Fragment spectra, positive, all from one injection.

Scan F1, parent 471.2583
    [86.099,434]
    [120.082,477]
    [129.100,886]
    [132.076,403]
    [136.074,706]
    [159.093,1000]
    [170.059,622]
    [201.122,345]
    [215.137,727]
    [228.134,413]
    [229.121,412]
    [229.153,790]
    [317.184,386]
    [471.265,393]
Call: Formula: undetermined. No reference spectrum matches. tR 3.6 min.

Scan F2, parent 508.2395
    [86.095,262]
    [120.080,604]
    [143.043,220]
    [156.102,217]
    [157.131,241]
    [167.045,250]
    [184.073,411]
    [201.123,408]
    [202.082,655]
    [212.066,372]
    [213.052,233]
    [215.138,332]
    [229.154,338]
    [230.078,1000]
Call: Small ions: 120.080 C8H10N+. Formula: undetermined. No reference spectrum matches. tR 3.6 min.

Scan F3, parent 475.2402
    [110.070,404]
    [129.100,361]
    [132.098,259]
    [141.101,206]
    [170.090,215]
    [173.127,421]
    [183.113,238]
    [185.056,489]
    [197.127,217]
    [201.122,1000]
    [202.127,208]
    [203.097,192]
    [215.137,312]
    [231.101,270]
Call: Small ions: 173.127 C8H17N2O2+, 141.101 C7H13N2O+, 110.070 C5H8N3+. Formula: undetermined. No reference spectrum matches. tR 3.5 min.

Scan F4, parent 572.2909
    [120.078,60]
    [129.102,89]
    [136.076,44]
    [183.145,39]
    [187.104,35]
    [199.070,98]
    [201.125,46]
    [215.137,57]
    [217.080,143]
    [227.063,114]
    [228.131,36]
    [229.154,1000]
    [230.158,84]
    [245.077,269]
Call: Ion C25H42N5O10+, likely [M+H]+ of C25H41N5O10; structure open. tR 3.4 min.

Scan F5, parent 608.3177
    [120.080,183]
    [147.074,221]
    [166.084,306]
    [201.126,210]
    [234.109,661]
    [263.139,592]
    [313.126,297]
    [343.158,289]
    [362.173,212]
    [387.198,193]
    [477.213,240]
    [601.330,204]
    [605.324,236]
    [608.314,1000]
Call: Small ions: 120.080 C8H10N+. Formula: undetermined. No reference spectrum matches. tR 3.5 min.

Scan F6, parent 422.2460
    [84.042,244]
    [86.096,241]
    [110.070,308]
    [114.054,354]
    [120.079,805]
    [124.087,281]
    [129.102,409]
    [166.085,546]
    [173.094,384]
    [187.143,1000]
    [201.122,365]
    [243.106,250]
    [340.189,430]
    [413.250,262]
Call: Small ions: 114.054 C5H8NO2+, 86.096 C5H12N+. Formula: undetermined. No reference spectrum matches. tR 3.4 min.

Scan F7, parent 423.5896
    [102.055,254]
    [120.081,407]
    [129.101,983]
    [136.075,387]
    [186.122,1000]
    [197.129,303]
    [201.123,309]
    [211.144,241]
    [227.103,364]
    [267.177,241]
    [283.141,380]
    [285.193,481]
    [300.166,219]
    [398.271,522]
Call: Small ions: 136.075 C8H10NO+. Formula: undetermined. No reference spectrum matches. tR 3.5 min.

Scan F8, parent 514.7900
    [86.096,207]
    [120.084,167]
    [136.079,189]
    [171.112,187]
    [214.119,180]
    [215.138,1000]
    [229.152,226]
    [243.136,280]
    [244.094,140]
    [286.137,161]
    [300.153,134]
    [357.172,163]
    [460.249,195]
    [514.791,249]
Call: Small ions: 86.096 C5H12N+. Formula: undetermined. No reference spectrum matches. tR 3.5 min.

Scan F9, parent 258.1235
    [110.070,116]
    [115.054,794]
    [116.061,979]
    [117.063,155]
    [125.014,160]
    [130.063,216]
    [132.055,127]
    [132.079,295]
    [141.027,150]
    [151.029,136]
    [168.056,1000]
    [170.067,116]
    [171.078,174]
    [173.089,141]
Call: Tentative composition C14H16N3O2+. tR 3.6 min.
Structure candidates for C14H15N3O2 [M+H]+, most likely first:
Indolidan, CC1(C)C(=O)Nc2ccc(C3=NNC(=O)CC3)cc21 0.15
Indolemycin, CN=C1N=C(O)C(C(C)c2c[nH]c3ccccc23)O1 0.04
other 0.81
Peaks:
171.078 C10H9N3+•
168.056 C12H8O+•
132.055 C7H6N3+
116.061 C9H8+•
115.054 C9H7+
110.070 C5H8N3+

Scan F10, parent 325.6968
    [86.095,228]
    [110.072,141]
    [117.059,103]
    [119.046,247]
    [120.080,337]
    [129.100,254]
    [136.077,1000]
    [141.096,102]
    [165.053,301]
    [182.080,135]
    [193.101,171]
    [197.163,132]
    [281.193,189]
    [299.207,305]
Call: Small ions: 120.080 C8H10N+, 86.095 C5H12N+. Formula: undetermined. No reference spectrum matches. tR 3.6 min.

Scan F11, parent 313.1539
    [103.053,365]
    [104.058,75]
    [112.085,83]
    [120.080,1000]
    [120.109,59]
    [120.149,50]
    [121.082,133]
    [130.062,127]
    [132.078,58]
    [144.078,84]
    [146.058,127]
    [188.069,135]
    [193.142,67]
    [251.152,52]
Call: Tentatively Phe-Phe, NC(Cc1ccccc1)C(=O)NC(Cc1ccccc1)C(=O)O or a related isomer (C18H20N2O3, [M+H]+). Likely class: Carboxylic acids and derivatives. tR 3.6 min.
Structure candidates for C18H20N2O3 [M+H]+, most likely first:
Phe-Phe, NC(Cc1ccccc1)C(=O)NC(Cc1ccccc1)C(=O)O 0.56
other 0.44
Peaks:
251.152 C17H19N2+ loss of CH2O3
188.069 C11H10NO2+
146.058 C9H8NO+
120.080 C8H10N+
103.053 C8H7+

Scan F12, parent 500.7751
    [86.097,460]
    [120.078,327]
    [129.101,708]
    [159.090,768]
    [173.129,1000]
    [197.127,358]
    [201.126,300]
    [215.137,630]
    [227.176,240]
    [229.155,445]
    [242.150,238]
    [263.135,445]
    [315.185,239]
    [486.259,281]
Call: Small ions: 159.090 C10H11N2+. Formula: undetermined. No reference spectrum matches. tR 3.6 min.

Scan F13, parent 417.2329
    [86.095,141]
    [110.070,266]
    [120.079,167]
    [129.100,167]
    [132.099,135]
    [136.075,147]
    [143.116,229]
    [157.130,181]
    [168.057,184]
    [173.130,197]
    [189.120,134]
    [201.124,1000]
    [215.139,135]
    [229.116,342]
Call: Small ions: 110.070 C5H8N3+, 86.095 C5H12N+. Formula: undetermined. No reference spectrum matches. tR 3.6 min.

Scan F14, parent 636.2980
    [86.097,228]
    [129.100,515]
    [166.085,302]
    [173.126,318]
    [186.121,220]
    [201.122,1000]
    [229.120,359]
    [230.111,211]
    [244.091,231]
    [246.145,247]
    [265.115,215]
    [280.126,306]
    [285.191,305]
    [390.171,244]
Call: Tentative composition C28H42N7O10+. This scan alone may not settle the call. tR 3.5 min.
Peaks:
390.171 C13H24N7O7+
285.191 C13H25N4O3+
265.115 C11H15N5O3+•
246.145 C11H16N7+
244.091 C9H14N3O5+
230.111 C9H16N3O4+
201.122 C9H17N2O3+
166.085 C9H12NO2+

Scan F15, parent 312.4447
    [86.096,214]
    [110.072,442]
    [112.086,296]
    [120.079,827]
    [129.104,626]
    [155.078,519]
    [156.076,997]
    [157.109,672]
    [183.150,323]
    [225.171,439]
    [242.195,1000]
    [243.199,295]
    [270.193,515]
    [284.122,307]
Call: Small ions: 112.086 C5H10N3+, 86.096 C5H12N+. Formula: undetermined. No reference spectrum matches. tR 3.5 min.

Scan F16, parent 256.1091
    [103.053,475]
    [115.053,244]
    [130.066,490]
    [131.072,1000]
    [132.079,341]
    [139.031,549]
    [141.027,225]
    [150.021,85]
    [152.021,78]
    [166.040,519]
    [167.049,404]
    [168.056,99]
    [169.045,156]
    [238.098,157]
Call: Likely Radafaxine, CC1NC(C)(C)COC1(O)c1cccc(Cl)c1 (C13H18ClNO2, [M+H]+). Likely class: Oxazinanes. tR 3.5 min.
Structure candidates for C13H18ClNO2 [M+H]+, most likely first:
Radafaxine, CC1NC(C)(C)COC1(O)c1cccc(Cl)c1 0.74
hydroxybupropion, CC(NC(C)(C)CO)C(=O)c1cccc(Cl)c1 0.12
2-(4-chlorophenyl)-3,5,5-trimethylmorpholin-2-ol, CC1NC(C)(C)COC1(O)c1ccc(Cl)cc1 0.04
other 0.10
Peaks:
238.098 C13H17ClNO+ loss of H2O
168.056 C9H11ClN+ loss of C4H8O2
167.049 C9H10ClN+•
166.040 C9H9ClN+ loss of C4H10O2
139.031 C8H8Cl+
131.072 C9H9N+•
115.053 C9H7+
103.053 C8H7+

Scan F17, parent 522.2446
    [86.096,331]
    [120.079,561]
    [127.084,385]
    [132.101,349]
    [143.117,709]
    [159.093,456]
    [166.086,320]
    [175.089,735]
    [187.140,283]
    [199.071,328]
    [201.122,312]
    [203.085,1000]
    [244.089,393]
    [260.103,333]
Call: Small ions: 143.117 C7H15N2O+, 132.101 C6H14NO2+, 120.079 C8H10N+, 86.096 C5H12N+. Formula: undetermined. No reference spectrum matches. tR 3.6 min.

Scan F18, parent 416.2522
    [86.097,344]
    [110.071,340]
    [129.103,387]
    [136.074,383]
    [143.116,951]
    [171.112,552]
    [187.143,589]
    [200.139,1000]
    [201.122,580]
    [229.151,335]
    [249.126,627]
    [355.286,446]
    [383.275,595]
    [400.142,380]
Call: Formula: undetermined. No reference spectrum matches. tR 3.4 min.

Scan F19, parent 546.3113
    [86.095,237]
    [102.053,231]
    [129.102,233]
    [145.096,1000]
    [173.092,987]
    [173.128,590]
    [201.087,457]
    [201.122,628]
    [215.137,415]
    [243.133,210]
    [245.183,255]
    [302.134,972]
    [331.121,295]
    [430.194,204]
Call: Tentative composition C24H44N5O9+. tR 3.5 min.
Peaks:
430.194 C19H30N2O9+•
302.134 C14H22O7+•
243.133 C11H19N2O4+
215.137 C10H19N2O3+
201.122 C9H17N2O3+
173.128 C8H17N2O2+
173.092 C7H13N2O3+
145.096 C6H13N2O2+
129.102 C6H13N2O+
102.053 C4H8NO2+

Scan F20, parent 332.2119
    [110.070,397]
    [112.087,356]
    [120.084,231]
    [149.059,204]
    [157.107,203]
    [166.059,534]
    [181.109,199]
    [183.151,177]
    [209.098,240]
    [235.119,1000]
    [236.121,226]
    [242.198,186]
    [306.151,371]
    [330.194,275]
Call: Small ions: 110.070 C5H8N3+. Formula: undetermined. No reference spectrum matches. tR 3.6 min.

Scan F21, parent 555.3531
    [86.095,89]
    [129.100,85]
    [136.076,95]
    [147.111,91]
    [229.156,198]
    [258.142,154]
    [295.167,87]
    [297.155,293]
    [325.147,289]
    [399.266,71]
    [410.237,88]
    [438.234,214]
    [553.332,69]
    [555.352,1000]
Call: Small ions: 147.111 C6H15N2O2+. Formula: undetermined. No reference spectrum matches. tR 3.6 min.

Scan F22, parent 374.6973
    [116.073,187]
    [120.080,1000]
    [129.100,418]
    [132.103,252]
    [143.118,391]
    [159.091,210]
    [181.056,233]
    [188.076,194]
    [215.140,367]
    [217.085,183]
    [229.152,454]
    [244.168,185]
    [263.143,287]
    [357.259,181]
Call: Small ions: 159.091 C10H11N2+, 120.080 C8H10N+. Formula: undetermined. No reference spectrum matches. tR 3.5 min.

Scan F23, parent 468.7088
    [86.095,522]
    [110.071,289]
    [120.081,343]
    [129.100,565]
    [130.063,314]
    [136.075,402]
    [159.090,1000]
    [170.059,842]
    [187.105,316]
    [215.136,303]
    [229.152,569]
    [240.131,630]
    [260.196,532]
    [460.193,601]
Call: Small ions: 159.090 C10H11N2+, 136.075 C8H10NO+, 86.095 C5H12N+. Formula: undetermined. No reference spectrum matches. tR 3.6 min.

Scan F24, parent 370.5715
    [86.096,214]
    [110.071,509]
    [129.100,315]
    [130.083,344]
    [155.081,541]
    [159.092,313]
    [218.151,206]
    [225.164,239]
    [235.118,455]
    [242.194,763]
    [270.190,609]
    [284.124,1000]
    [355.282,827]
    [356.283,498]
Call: Small ions: 155.081 C7H11N2O2+, 86.096 C5H12N+. Formula: undetermined. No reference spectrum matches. tR 3.6 min.

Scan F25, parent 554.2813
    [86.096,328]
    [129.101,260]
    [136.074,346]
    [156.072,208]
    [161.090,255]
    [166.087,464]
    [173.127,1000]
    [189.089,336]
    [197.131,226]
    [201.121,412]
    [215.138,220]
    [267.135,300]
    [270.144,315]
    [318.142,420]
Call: Ion C25H40N5O9+, likely [M+H]+ of C25H39N5O9; structure open. tR 3.5 min.
Peaks:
318.142 C16H20N3O4+
270.144 C12H20N3O4+
267.135 C18H19O2+
215.138 C10H19N2O3+
201.121 C9H17N2O3+
197.131 C15H17+
189.089 C10H11N3O+•
173.127 C8H17N2O2+
136.074 C8H10NO+
129.101 C6H13N2O+
86.096 C5H12N+

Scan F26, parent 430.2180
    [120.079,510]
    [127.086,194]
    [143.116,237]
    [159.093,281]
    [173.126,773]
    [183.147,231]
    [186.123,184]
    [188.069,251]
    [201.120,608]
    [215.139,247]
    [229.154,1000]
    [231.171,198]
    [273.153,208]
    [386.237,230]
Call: Small ions: 127.086 C6H11N2O+. Formula: undetermined. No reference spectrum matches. tR 3.6 min.

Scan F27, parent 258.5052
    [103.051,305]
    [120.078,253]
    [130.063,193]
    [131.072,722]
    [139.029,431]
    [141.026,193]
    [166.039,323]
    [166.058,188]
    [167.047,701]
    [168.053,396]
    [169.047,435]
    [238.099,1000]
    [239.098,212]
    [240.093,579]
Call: Formula: undetermined. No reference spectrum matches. tR 3.4 min.

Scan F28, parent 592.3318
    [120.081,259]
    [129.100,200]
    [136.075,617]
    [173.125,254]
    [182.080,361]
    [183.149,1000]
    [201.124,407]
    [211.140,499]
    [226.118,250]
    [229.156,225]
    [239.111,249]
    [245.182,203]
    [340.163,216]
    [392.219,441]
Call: Small ions: 136.075 C8H10NO+. Formula: undetermined. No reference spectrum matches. tR 3.5 min.

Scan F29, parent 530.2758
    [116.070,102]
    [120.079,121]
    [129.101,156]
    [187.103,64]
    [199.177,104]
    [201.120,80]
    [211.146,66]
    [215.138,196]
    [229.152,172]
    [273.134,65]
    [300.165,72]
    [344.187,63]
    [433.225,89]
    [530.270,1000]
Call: Small ions: 129.101 C6H13N2O+, 116.070 C5H10NO2+. Formula: undetermined. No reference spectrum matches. tR 3.4 min.

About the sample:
Source: Homo sapiens
Acquired on: maXis
Preparation in this study: Sputum extracted with ethyl acetate then methanol, diluted in methanol with ampicillin internal standard; Bruker maXis Impact II LC-MS/MS, Kinetex C18 UPLC column, 14 min water-acetonitrile gradient.
Clinical group: cystic fibrosis
Material: sputum
Extract: ethyl acetate and methanol
Method: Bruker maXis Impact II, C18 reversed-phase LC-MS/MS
Study: Longitudinal CF Sputum Samples
